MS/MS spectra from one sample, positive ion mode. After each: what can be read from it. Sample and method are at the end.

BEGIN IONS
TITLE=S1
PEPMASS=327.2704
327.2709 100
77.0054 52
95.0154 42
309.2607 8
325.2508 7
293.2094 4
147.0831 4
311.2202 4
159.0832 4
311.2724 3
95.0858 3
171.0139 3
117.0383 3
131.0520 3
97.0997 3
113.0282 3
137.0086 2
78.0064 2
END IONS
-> Losses from the precursor: H2O to 309.2607. Small ions: 95.0858 C7H11+. No formula scored well. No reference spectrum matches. Observed at 5.9 min.

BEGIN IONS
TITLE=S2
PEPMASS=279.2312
279.2318 100 C18H31O2+ (precursor)
95.0856 64 C7H11+
99.0436 49 C5H7O2+
263.2360 48
81.0695 44 C6H9+
109.1011 43 C8H13+
245.2233 34
85.0291 29 C4H5O2+
239.2362 26
123.1166 26 C9H15+
169.1592 25 C11H21O+
223.2064 25 C15H27O+ (C3H4O lost)
85.1009 24 C6H13+
141.1257 23
121.1012 21 C9H13+
155.1458 21
93.0688 20 C7H9+
95.0485 19 C6H7O+
END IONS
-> Ion formula C18H31O2+; adduct and structure open. A better scan would help confirm this. Confidence 0.98. Observed at 6.0 min.

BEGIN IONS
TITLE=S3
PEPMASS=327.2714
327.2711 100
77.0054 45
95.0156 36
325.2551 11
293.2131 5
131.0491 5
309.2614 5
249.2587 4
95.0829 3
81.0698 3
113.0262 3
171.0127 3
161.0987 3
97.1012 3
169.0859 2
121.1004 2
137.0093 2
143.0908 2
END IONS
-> Small ions: 121.1004 C9H13+, 97.1012 C7H13+, 81.0698 C6H9+. No formula scored well. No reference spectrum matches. Observed at 5.9 min.

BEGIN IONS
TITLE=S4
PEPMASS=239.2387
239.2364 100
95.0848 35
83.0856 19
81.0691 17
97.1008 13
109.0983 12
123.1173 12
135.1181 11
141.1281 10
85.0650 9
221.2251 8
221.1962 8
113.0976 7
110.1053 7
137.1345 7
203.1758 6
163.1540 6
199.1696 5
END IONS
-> Small ions: 141.1281 C9H17O+, 123.1173 C9H15+, 85.0650 C5H9O+, 83.0856 C6H11+. No formula scored well. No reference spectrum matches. Observed at 5.9 min.

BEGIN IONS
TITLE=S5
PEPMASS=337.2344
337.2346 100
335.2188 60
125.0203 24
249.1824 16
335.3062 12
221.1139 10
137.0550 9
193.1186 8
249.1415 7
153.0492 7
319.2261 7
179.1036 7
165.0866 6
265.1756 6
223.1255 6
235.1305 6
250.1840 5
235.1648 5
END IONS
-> Formula candidates: C18H34NaO4+ (61% of fragment height). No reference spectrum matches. Observed at 5.9 min.

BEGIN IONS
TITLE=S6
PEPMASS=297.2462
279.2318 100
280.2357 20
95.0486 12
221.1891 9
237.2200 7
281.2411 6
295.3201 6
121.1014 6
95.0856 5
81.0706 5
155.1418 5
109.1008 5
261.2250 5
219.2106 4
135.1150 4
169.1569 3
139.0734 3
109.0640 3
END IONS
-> Small ions: 95.0856 C7H11+, 81.0706 C6H9+. No formula scored well. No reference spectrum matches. Observed at 5.9 min.

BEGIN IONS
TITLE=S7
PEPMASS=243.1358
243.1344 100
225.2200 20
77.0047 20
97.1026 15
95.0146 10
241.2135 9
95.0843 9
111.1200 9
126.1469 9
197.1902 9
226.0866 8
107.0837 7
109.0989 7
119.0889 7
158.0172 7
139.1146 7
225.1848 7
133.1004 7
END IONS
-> Tentative composition C14H20NaO2+. Observed at 5.9 min.

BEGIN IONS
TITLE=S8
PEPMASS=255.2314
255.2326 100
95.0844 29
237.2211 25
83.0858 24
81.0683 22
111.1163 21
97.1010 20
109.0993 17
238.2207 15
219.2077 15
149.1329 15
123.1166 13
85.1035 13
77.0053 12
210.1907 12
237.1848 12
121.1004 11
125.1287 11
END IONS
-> Ion formula C16H31O2+; adduct and structure open. Observed at 5.9 min.

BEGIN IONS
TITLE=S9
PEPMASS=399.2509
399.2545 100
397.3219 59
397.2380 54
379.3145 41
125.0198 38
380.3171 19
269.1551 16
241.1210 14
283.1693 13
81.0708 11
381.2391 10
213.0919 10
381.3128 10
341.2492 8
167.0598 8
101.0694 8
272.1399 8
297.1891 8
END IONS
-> Losses from the precursor: H2O to 381.2391. No formula scored well. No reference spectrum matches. Observed at 6.0 min.

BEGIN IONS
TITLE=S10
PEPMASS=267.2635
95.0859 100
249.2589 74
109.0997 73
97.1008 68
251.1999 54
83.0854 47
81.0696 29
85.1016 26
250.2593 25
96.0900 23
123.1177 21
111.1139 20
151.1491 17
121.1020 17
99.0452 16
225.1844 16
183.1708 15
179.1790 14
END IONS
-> No formula scored well. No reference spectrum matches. Observed at 5.9 min.

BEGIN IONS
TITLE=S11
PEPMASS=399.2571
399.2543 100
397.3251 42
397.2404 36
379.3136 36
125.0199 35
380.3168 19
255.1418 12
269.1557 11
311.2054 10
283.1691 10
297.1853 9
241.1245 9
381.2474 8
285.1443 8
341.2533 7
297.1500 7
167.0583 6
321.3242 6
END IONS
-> Losses from the precursor: H2O to 381.2474. No formula scored well. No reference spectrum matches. Observed at 6.0 min.

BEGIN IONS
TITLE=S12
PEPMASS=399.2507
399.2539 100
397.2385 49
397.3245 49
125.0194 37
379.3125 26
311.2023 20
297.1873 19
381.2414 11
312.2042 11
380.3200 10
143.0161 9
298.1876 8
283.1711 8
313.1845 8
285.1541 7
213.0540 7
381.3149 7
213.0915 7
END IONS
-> No formula scored well. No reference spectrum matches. Observed at 5.9 min.

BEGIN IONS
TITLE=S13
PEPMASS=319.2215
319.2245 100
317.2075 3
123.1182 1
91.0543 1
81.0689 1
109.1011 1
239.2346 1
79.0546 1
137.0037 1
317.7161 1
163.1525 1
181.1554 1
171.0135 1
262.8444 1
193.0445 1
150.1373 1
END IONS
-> Small ions: 109.1011 C8H13+, 91.0543 C7H7+, 81.0689 C6H9+, 79.0546 C6H7+. Often a marker: 91.0543 (benzyl or tropylium); isomers are possible. No formula scored well. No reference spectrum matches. Observed at 5.9 min.

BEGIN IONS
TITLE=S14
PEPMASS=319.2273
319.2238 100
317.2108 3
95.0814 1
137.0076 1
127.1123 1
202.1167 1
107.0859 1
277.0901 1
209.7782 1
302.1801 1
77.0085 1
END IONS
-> Tentative composition C20H31O3+. Observed at 5.9 min.

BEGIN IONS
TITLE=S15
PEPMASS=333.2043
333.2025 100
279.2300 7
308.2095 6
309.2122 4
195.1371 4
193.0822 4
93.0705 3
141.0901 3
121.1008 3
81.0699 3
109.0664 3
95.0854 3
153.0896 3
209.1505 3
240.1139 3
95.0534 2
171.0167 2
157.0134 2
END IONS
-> Small ions: 121.1008 C9H13+, 95.0854 C7H11+, 93.0705 C7H9+, 81.0699 C6H9+. No formula scored well. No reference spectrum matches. Observed at 5.9 min.

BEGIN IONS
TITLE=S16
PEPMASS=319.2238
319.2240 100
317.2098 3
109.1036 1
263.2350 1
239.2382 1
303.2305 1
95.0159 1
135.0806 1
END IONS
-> Tentative composition C18H32NaO3+. Observed at 6.0 min.

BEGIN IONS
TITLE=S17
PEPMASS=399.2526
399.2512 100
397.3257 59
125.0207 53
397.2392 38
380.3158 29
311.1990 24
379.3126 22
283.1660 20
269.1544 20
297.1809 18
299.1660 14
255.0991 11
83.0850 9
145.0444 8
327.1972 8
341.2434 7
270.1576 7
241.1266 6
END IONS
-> Tentative composition C18H40O7P+. A better scan would help confirm this. Some main peaks are unassigned, so the spectrum may be mixed. Observed at 5.9 min.

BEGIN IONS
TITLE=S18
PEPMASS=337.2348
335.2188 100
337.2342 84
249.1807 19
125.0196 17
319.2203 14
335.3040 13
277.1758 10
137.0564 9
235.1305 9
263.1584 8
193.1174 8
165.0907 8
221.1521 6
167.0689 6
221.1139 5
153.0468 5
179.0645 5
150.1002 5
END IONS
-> Tentative composition C20H33O4+. A better scan would help confirm this. Observed at 5.9 min.

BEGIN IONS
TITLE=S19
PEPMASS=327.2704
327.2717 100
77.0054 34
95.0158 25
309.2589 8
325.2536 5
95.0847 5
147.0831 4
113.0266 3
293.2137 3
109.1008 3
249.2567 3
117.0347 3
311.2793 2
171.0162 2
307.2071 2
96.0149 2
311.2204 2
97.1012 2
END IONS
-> Losses from the precursor: H2O to 309.2589. Small ions: 109.1008 C8H13+, 97.1012 C7H13+, 95.0847 C7H11+. No formula scored well. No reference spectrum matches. Observed at 5.9 min.

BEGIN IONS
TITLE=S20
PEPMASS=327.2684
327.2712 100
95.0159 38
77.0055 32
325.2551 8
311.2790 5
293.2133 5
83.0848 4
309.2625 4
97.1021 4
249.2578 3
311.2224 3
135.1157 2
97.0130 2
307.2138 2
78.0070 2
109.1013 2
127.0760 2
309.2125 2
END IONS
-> Small ions: 135.1157 C10H15+, 127.0760 C7H11O2+, 109.1013 C8H13+, 83.0848 C6H11+. No formula scored well. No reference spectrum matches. Observed at 5.9 min.

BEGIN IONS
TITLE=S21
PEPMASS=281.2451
281.2469 100 C18H33O2+ (precursor)
95.0846 21 C7H11+
99.0434 18 C5H7O2+
263.2382 18
245.2258 14 C18H29+ (2 H2O lost)
81.0698 13 C6H9+
239.2368 12 C16H31O+ (C2H2O lost)
141.1271 12 C9H17O+
205.1945 11 C15H25+ (C3H8O2 lost)
223.2043 10 C15H27O+ (C3H6O lost)
109.1003 9 C8H13+
121.1008 9 C9H13+
169.1578 9 C11H21O+
135.1161 9 C10H15+
85.0649 8 C5H9O+
97.1007 8 C7H13+
83.0856 7 C6H11+
123.1173 6 C9H15+
END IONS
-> Tentative composition C18H33O2+. Confidence 0.80. Observed at 5.9 min.

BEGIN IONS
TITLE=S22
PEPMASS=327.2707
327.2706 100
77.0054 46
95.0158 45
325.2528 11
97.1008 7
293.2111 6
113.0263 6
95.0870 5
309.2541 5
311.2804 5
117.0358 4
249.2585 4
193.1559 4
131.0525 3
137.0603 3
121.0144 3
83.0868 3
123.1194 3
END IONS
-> Small ions: 97.1008 C7H13+. No formula scored well. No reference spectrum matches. Observed at 5.9 min.

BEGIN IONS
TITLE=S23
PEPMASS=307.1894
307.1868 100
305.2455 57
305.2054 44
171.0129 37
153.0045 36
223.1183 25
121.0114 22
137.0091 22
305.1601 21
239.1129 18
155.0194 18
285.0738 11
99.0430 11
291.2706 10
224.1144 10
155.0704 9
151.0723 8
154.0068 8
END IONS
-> Small ions: 155.0704 C8H11O3+. No formula scored well. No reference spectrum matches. Observed at 5.8 min.

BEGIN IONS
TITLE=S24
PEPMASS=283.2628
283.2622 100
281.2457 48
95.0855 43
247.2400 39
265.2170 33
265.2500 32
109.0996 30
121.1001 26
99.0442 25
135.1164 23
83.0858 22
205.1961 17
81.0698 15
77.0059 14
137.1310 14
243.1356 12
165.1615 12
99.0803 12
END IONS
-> C18H35O2+; most likely C18H34O2 as [M+H]+. No structure assigned. Observed at 5.9 min.

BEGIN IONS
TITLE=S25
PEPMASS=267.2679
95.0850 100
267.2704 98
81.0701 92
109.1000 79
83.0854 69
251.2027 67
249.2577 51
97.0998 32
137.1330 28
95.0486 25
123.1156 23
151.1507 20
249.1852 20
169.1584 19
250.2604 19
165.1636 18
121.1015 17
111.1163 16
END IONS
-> Losses from the precursor: H2O to 249.2577. Formula candidates: C18H35O+ (73% of fragment height). Assuming C18H35O+: fragments: 249.2577 C18H33+, 169.1584 C11H21O+, 165.1636 C12H21+, 137.1330 C10H17+, 123.1156 C9H15+, 121.1015 C9H13+, 111.1163 C8H15+, 109.1000 C8H13+, 95.0850 C7H11+, 83.0854 C6H11+, 81.0701 C6H9+. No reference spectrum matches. Observed at 6.0 min.

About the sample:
Acquired on: maXis
Study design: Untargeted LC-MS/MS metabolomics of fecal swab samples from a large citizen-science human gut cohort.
Run type: blank
Dataset: AmericanGut3K dataset
Tags: Fecal
